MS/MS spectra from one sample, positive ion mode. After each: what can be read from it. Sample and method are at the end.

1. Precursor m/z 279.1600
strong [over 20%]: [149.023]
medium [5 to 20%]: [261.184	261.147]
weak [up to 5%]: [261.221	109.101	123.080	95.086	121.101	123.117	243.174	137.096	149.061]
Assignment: Ion C16H23O4+, likely [M+H]+ of C16H22O4; structure open. Likely class: Benzene and substituted derivatives. RT 364 s.
Candidates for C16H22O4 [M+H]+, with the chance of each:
  30% Dibutyl phthalate, CCCCOC(=O)c1ccccc1C(=O)OCCCC
  7% Diisobutyl phthalate, CC(C)COC(=O)c1ccccc1C(=O)OCC(C)C
  5% MEHP, CCCCC(CC)COC(=O)c1ccccc1C(=O)O
  58% something else
Peak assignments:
  261.147 C16H21O3+ (loss of H2O)
  149.023 C8H5O3+

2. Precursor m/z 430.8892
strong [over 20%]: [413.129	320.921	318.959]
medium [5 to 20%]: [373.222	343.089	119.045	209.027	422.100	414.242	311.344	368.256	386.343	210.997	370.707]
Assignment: Reads as inorganic or metal-containing ion. This scan alone may not settle the call. RT 366 s.

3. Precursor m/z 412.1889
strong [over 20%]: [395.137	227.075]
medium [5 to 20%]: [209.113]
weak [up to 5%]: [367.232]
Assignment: Composition C21H31ClNO5+; not identified further. This scan alone may not settle the call. Much of the strong signal is not assigned to this ion. RT 371 s.

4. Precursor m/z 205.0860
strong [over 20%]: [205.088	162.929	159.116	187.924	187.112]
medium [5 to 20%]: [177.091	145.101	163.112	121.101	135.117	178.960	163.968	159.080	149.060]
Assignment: Best ion formula, uncertain: C12H13O3+. The call may need more than this one scan. RT 374 s.

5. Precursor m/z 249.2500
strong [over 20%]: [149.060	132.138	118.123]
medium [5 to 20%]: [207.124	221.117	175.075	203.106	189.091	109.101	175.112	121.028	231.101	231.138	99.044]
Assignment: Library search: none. Formula: undetermined. RT 377 s.

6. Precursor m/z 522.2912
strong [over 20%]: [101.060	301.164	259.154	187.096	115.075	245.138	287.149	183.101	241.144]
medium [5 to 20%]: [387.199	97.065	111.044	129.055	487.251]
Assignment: Ion C24H44NO11+, likely [M+NH4]+ of C24H40O11; structure open. RT 379 s.
Peak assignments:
  487.251 C24H39O10+ (loss of H2O + NH3)
  387.199 C19H31O8+
  301.164 C15H25O6+
  287.149 C14H23O6+
  259.154 C13H23O5+
  245.138 C12H21O5+
  241.144 C13H21O4+
  187.096 C9H15O4+
  183.101 C10H15O3+
  129.055 C6H9O3+
  115.075 C6H11O2+
  111.044 C6H7O2+
  101.060 C5H9O2+
  97.065 C6H9O+

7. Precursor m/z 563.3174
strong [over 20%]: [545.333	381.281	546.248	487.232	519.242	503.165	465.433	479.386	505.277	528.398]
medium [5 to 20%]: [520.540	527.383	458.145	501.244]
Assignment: Best ion formula, uncertain: C26H47N2O11+. This ion alone may not settle the call. Much of the strong signal is not assigned to this ion. RT 382 s.

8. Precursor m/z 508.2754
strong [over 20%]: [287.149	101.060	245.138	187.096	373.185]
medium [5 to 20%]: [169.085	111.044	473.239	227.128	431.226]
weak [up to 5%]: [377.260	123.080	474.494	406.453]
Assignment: Ion C23H42NO11+, likely [M+NH4]+ of C23H38O11; structure open. RT 388 s.
Peak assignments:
  473.239 C23H37O10+ (loss of H2O + NH3)
  431.226 C21H35O9+ (loss of C2H7NO2)
  373.185 C18H29O8+
  287.149 C14H23O6+
  245.138 C12H21O5+
  227.128 C12H19O4+
  187.096 C9H15O4+
  169.085 C9H13O3+
  111.044 C6H7O2+
  101.060 C5H9O2+

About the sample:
Source: Mus musculus; MERS coronavirus
Acquired on: LTQ Orbitrap Velos
Sample: time: day 7; dose: 5x10^4 pfu; treatment: icMERS-CoV MA1 infection, 5x10^4 pfu; material: lung; method: lipidomics LC-MS/MS positive mode, LTQ Orbitrap Velos, HSS T3; strain: C57BL/6J-hDPP4
Title: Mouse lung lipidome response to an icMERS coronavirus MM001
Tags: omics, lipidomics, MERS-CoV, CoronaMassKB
